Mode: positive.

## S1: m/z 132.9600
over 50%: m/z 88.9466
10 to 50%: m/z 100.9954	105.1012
Reads as inorganic or metal-containing ion. This scan alone may not settle the call. (p = 0.78). Retention time: 11.2 min.

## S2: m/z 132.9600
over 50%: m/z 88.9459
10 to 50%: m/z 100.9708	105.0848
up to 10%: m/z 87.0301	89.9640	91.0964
Reads as inorganic or metal-containing ion. This scan alone may not settle the call. (p = 0.78). Retention time: 11.3 min.

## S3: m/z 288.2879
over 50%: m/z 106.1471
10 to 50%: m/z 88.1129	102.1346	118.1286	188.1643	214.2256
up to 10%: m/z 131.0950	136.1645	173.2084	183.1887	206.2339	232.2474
Ion formula probably C17H38NO2+. This scan alone may not settle the call. Some main peaks are unassigned, so the spectrum may be mixed. Retention time: 11.3 min.

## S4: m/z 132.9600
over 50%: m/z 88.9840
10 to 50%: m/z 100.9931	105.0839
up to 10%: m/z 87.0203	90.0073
Reads as inorganic or metal-containing ion. This scan alone may not settle the call. (p = 0.78). Retention time: 11.3 min.

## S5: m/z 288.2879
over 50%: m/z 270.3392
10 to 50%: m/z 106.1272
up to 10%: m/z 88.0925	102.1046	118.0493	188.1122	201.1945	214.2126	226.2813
Ion formula probably C17H38NO2+. This scan alone may not settle the call. Some main peaks are unassigned, so the spectrum may be mixed. Retention time: 11.3 min.

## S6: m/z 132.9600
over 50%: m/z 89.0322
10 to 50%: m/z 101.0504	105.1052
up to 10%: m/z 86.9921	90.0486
Reads as inorganic or metal-containing ion. This scan alone may not settle the call. (p = 0.78). Retention time: 11.3 min.

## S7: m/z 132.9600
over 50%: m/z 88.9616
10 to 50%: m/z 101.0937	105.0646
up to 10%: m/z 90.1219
Reads as inorganic or metal-containing ion. This scan alone may not settle the call. (p = 0.78). Retention time: 11.3 min.

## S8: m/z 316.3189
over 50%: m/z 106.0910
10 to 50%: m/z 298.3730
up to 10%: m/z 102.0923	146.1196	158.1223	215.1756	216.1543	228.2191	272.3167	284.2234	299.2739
Ion formula probably C19H42NO2+. Some main peaks are unassigned, so the spectrum may be mixed. Retention time: 11.3 min.

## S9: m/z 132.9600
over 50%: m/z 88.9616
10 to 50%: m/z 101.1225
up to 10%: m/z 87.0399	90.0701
Reads as inorganic or metal-containing ion. This scan alone may not settle the call. (p = 0.78). Retention time: 11.3 min.

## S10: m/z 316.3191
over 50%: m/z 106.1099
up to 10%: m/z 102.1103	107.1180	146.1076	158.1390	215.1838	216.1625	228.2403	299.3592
Ion formula probably C19H42NO2+. This scan alone may not settle the call. Some main peaks are unassigned, so the spectrum may be mixed. Retention time: 11.3 min.

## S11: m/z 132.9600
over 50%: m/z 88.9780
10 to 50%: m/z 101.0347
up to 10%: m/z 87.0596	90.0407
Reads as inorganic or metal-containing ion. This scan alone may not settle the call. (p = 0.78). Retention time: 11.3 min.

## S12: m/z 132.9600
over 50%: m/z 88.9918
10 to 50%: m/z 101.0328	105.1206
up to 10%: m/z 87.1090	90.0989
Reads as inorganic or metal-containing ion. This scan alone may not settle the call. (p = 0.78). Retention time: 11.3 min.

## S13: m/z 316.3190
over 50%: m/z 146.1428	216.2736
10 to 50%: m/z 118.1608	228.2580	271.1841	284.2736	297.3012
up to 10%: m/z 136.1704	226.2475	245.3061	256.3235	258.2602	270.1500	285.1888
Ion formula probably C19H42NO2+. This scan alone may not settle the call. Some main peaks are unassigned, so the spectrum may be mixed. Retention time: 11.3 min.

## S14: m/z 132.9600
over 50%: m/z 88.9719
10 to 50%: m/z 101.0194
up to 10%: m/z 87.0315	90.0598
Reads as inorganic or metal-containing ion. This scan alone may not settle the call. (p = 0.78). Retention time: 11.3 min.

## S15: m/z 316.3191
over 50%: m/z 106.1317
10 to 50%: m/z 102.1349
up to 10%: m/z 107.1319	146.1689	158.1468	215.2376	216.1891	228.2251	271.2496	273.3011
Ion formula probably C19H42NO2+. This scan alone may not settle the call. Some main peaks are unassigned, so the spectrum may be mixed. Retention time: 11.4 min.

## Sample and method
Species: Homo sapiens
Acquired on: LTQ Orbitrap Velos (Thermo Scientific)
Study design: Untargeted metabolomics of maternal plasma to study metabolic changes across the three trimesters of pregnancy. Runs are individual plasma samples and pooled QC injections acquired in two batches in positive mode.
Material: maternal plasma
Study: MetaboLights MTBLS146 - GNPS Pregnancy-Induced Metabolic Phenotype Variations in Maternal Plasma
